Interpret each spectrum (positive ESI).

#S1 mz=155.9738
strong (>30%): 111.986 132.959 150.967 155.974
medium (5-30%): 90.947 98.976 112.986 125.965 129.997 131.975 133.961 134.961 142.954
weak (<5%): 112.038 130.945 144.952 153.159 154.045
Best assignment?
Likely inorganic or metal-containing ion. tR 0.5 min.

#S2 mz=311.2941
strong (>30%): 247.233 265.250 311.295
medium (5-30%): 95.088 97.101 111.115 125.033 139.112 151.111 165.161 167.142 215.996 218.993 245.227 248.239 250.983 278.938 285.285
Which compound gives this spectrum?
Ion formula probably C20H39O2+. Some main peaks are unassigned, so the spectrum may be mixed. tR 0.4 min.

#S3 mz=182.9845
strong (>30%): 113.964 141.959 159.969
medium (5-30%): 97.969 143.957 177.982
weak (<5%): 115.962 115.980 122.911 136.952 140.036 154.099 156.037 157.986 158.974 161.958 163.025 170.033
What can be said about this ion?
Likely inorganic or metal-containing ion. tR 1.0 min.

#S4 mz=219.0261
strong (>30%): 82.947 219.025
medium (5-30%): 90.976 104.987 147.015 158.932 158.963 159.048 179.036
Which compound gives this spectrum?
Likely inorganic or metal-containing ion. tR 0.3 min.

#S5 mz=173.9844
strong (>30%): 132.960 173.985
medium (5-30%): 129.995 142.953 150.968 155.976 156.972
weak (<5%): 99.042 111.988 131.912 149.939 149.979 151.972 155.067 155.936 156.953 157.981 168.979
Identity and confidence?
Likely inorganic or metal-containing ion. tR 1.0 min.

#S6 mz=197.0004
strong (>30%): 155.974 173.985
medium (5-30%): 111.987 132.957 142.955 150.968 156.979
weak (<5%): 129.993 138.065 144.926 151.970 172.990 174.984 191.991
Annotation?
Likely inorganic or metal-containing ion. tR 1.0 min.

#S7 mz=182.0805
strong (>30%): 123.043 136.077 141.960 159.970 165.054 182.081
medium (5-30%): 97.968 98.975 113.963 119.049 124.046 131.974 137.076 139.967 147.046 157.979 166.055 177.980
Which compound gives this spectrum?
The ion is C9H12NO3+. tR 0.4 min.

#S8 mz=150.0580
strong (>30%): 104.053 [C4H10NS+ (loss of CH2O2)] 133.031 [C5H9O2S+ (loss of NH3)] 150.058 [precursor]
medium (5-30%): 102.055 [C4H8NO2+ (loss of CH4S)]
weak (<5%): 84.959 85.031 87.027 91.040 103.101 112.058 117.052 132.956 132.996 133.079 134.039 135.031 139.015 140.033
Which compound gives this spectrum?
[M+H]+ of C5H11NO2S, probably Methionine, CSCCC(N)C(=O)O. Likely class: Carboxylic acids and derivatives. tR 0.4 min.
Candidates for C5H11NO2S [M+H]+, with the chance of each: Methionine, CSCCC(N)C(=O)O, p=90% | none of these, p=10%

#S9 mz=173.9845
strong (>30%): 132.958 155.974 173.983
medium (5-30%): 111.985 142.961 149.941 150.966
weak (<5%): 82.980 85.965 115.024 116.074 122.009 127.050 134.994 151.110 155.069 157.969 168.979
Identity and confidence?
Likely inorganic or metal-containing ion. tR 0.4 min.

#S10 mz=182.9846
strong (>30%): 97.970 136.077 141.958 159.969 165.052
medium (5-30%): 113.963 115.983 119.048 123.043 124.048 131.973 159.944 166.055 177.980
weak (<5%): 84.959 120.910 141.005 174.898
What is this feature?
Likely inorganic or metal-containing ion. tR 0.5 min.

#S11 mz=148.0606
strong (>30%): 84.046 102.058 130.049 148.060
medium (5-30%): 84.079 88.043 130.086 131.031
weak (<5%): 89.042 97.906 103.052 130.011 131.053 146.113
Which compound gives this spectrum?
The ion is C5H10NO4+. A better scan would help confirm this. tR 0.3 min.

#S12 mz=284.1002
strong (>30%): 152.056 [C5H6N5O+]
medium (5-30%): 93.070 [C7H9+] 128.966 136.120 137.129 153.006 164.985 180.900 185.151 193.081 194.004 208.002 208.976 213.178 216.977 265.255 281.032 284.100 [precursor]
Which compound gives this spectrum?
Ion C10H14N5O5+, likely [M+H]+ of C10H13N5O5; structure open. A better scan would help confirm this. tR 1.1 min.
Candidates for C10H13N5O5 [M+H]+, with the chance of each: Guanosine, Nc1nc2c(ncn2C2OC(CO)C(O)C2O)c(=O)[nH]1, p=23% | Crotonoside, Nc1nc(O)nc2c1ncn2C1OC(CO)C(O)C1O, p=4% | none of these, p=73%

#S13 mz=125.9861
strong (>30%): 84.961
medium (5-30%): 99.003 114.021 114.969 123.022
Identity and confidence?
Likely inorganic or metal-containing ion. tR 0.6 min.

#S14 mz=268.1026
strong (>30%): 152.056 [C5H6N5O+]
medium (5-30%): 95.088 112.026 128.984 132.954 135.033 148.975 156.085 169.162 177.002 180.949 193.015 204.980 206.994 237.083 247.006 253.063 266.258
Best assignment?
[M+H]+ of C10H13N5O4; best candidate, uncertain: 2'-Deoxyguanosine, N=c1nc(O)c2ncn(C3CC(O)C(CO)O3)c2[nH]1. Likely class: Purine nucleosides. A better scan would help confirm this. tR 1.4 min.
Candidates for C10H13N5O4 [M+H]+, with the chance of each: 2'-Deoxyguanosine, N=c1nc(O)c2ncn(C3CC(O)C(CO)O3)c2[nH]1, p=52% | Nc1nc(=O)c2ncn(C3OC(CO)CC3O)c2[nH]1, p=3% | none of these, p=45%

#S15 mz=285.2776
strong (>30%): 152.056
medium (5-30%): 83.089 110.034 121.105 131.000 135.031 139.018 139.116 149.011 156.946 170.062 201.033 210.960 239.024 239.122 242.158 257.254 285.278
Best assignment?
Ion formula probably C18H37O2+. A better scan would help confirm this. Some main peaks are unassigned, so the spectrum may be mixed. tR 0.8 min.

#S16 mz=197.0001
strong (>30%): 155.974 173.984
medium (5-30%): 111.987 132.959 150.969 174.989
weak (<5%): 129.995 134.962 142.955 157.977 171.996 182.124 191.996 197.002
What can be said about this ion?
Likely inorganic or metal-containing ion. tR 1.5 min.

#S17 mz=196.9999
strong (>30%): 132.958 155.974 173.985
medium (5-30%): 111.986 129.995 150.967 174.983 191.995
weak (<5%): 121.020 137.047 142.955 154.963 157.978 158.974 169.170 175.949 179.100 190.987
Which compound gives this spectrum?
Likely inorganic or metal-containing ion. tR 0.4 min.

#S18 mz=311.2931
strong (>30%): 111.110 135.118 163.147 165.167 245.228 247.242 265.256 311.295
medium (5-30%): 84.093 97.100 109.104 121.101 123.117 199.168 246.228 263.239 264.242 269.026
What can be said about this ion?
Ion C20H39O2+, likely [M+H]+ of C20H38O2; structure open. tR 1.0 min.

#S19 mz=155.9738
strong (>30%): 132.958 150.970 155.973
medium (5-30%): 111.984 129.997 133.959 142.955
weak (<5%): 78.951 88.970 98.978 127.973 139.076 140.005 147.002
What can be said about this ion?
Likely inorganic or metal-containing ion. tR 1.0 min.

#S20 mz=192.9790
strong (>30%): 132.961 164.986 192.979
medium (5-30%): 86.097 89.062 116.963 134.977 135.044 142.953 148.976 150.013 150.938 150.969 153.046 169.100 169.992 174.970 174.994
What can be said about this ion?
Likely inorganic or metal-containing ion. tR 1.1 min.

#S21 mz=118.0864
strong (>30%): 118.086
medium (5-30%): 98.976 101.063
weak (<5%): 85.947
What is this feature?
Ion formula probably C5H12NO2+. tR 0.4 min.

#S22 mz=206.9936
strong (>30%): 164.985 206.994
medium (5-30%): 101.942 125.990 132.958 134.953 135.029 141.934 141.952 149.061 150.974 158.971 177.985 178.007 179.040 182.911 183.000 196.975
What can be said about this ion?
Likely inorganic or metal-containing ion. tR 0.9 min.

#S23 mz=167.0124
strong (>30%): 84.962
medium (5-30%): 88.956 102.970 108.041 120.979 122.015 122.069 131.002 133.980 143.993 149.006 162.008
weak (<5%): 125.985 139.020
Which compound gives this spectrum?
Likely inorganic or metal-containing ion. tR 1.4 min.

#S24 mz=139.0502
strong (>30%): 139.050
medium (5-30%): 121.039 [C6H5N2O+ (loss of H2O)]
weak (<5%): 82.042 93.047 95.039 95.061 [C5H7N2+ (loss of CO2)] 98.911 98.977 111.056 116.944 116.987 121.065 122.045 135.002 137.043
Which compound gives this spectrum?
[M+H]+ of C6H6N2O2; best candidate, uncertain: Urocanic acid, O=C(O)C=Cc1cnc[nH]1. A better scan would help confirm this. tR 0.4 min.
Candidates for C6H6N2O2 [M+H]+, with the chance of each: Urocanic acid, O=C(O)C=Cc1cnc[nH]1, p=61% | none of these, p=39%

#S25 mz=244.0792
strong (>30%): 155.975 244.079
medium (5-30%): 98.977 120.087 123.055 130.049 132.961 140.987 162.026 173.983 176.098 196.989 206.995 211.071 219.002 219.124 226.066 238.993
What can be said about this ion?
The ion is C8H15NNaO6+. A better scan would help confirm this. Some main peaks are unassigned, so the spectrum may be mixed. tR 0.3 min.

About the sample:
Organism or sample type: Mus musculus
Mass spectrometer: maXis
Material: feces
Antibiotics: none
Health: NASH, obesity, HCC
Method: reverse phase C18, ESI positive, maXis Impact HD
Extract: ethanol-water (9:1)
Time: 11 months
Treatment: high-fat diet
Strain: C57Bl/6
Genotype: wild type
Study: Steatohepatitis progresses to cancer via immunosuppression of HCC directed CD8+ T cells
